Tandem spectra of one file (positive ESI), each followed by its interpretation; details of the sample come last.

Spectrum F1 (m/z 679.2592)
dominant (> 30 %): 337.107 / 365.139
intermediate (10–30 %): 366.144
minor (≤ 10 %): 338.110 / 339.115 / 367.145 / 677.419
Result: Candidate ion formulas, none certain: C33H43O15+ (93% of fragment height). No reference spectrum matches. RT = 593 s

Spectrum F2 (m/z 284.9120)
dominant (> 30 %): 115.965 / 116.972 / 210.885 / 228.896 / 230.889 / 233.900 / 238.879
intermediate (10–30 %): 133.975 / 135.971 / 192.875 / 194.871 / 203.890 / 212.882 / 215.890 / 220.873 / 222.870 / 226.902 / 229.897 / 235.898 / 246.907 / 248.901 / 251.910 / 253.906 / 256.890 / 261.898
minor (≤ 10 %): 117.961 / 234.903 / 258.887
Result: Reads as inorganic or metal-containing ion. RT = 625 s

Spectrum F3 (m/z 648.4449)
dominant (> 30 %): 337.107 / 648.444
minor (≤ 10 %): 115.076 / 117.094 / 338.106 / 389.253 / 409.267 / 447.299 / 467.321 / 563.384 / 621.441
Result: Candidate ion formulas, none certain: C37H62NO8+ (93% of fragment height). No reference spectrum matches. RT = 646 s

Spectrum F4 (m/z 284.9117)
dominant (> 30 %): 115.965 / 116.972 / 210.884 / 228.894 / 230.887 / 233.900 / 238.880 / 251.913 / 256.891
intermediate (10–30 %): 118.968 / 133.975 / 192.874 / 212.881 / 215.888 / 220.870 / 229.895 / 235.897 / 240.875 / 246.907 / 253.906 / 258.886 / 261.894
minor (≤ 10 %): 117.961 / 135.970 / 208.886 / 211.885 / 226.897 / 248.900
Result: Reads as inorganic or metal-containing ion. RT = 657 s

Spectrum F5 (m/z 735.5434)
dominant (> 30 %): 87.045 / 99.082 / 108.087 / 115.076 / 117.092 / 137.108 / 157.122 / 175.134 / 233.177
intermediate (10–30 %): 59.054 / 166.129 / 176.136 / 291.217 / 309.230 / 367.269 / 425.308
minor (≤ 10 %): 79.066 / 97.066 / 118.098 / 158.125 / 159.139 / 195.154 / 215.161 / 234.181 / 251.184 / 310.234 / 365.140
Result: Ion formula probably C42H76N2O6P+. This scan alone may not settle the call. RT = 562 s.
Fragment ions: 87.045 C4H7O2+; 97.066 C6H9O+; 99.082 C6H11O+; 115.076 C6H11O2+; 117.092 C6H13O2+; 157.122 C9H17O2+; 159.139 C9H19O2+; 175.134 C9H19O3+; 367.269 C17H40N2O4P+

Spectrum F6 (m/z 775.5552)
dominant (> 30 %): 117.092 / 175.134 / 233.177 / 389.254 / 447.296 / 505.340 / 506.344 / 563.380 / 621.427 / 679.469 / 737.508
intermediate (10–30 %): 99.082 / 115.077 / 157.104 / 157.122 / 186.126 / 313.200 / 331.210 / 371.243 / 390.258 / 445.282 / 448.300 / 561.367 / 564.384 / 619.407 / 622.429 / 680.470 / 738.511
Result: Low-mass fragments fit 115.077 C6H11O2+. Formula: undetermined. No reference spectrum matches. RT = 574 s

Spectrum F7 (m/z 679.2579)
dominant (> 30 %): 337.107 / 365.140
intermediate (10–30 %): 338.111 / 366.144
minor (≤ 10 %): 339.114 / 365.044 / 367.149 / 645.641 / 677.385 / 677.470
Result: Candidate ion formulas, none certain: C33H43O15+ (87% of fragment height). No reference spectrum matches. RT = 561 s

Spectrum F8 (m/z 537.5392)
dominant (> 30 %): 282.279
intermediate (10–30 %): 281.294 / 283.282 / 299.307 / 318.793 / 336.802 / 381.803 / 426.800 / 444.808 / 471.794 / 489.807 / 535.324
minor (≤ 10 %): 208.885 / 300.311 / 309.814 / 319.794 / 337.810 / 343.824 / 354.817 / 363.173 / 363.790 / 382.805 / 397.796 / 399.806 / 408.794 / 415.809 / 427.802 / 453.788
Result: Tentatively N-[2-(hexadecanoylamino)ethyl]hexadecanamide, CCCCCCCCCCCCCCCC(=O)NCCNC(=O)CCCCCCCCCCCCCCC or a related isomer (C34H68N2O2, [M+H]+). Much of the strong signal is not assigned to this ion. RT = 679 s

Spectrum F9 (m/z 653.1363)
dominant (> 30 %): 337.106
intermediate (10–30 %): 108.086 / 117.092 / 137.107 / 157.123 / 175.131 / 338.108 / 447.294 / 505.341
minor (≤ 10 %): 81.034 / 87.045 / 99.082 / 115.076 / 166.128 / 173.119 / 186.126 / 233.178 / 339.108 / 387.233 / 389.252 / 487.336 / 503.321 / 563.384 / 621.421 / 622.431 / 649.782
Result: Low-mass fragments fit 87.045 C4H7O2+. Candidate ion formulas, none certain: C20H33N2O20S+ (62% of fragment height). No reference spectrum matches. RT = 666 s

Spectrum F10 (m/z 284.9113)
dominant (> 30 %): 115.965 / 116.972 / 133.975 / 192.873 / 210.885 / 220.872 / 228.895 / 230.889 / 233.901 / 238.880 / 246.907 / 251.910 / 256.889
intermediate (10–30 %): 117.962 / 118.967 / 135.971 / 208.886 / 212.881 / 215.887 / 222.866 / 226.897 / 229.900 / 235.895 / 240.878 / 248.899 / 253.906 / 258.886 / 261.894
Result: Reads as inorganic or metal-containing ion. RT = 689 s

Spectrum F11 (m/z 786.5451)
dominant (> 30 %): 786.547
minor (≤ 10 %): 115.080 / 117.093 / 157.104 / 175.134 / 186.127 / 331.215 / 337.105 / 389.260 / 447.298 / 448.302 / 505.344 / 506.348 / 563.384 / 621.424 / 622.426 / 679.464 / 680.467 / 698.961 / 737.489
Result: Tentatively the lipid PC O-36:6 (C44H78NO7P, [M+Na]+). This ion alone may not settle the call. RT = 572 s.
Fragment ions: 175.134 C9H19O3+; 447.298 C25H45NaO3P+; 786.547 C44H78NNaO7P+ precursor

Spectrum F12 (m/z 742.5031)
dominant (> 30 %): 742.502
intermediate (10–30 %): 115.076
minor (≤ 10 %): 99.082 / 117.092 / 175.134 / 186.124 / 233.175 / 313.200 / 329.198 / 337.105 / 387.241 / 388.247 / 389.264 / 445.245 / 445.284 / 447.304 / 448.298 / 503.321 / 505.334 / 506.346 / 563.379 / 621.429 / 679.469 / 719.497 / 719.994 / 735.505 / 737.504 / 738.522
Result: Candidate ion formulas, none certain: C40H73NO9P+ (87% of fragment height). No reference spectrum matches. RT = 571 s

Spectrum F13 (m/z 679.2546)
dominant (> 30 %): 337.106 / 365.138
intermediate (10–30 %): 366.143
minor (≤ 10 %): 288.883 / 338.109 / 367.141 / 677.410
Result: Candidate ion formulas, none certain: C40H39O10+ (85% of fragment height); C33H43O15+ (85% of fragment height). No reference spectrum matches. RT = 628 s

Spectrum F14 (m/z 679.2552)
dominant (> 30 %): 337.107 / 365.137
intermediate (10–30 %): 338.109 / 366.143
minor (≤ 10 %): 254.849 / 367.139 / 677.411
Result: Candidate ion formulas, none certain: C40H39O10+ (86% of fragment height). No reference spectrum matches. RT = 661 s

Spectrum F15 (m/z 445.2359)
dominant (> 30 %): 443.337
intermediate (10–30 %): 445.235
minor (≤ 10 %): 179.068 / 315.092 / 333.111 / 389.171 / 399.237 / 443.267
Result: Ion formula probably C20H39NaO7P+. This ion alone may not settle the call. Much of the strong signal is not assigned to this ion. RT = 695 s

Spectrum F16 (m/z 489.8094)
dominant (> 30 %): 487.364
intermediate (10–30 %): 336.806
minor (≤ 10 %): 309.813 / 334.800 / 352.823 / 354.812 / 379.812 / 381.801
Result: Reads as inorganic or metal-containing ion. RT = 676 s

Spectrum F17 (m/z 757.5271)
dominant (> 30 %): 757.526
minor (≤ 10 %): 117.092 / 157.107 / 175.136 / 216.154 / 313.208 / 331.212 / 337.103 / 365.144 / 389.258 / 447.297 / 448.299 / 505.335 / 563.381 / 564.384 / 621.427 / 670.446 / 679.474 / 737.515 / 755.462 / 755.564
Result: Ion formula probably C42H75N2NaO6P+. This ion alone may not settle the call. RT = 561 s.
Fragment ions: 117.092 C6H13O2+; 679.474 C36H69N2NaO6P+; 757.526 C42H75N2NaO6P+ precursor

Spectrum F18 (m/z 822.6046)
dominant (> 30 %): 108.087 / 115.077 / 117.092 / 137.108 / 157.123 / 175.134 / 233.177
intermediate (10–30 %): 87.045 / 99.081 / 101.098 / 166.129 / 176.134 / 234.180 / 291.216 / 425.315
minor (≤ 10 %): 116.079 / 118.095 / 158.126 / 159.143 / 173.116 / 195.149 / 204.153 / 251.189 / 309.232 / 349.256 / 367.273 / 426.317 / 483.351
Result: Low-mass fragments fit 101.098 C6H13O+, 87.045 C4H7O2+. Formula: undetermined. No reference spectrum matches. RT = 599 s

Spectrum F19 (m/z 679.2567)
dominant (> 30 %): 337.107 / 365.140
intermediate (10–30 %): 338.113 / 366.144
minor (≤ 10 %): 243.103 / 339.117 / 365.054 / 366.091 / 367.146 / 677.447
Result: Candidate ion formulas, none certain: C33H43O15+ (95% of fragment height). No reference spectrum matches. RT = 563 s

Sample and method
Organism or sample type: Homo sapiens
Instrument: maXis
Study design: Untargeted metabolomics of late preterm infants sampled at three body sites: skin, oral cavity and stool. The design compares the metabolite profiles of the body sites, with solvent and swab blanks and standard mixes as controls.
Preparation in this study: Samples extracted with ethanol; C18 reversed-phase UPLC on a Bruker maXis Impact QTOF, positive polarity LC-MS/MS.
Method: C18 RP-UPLC maXis Impact positive mode
Clinical group: healthy late preterm infant
Material: skin swab
Tags: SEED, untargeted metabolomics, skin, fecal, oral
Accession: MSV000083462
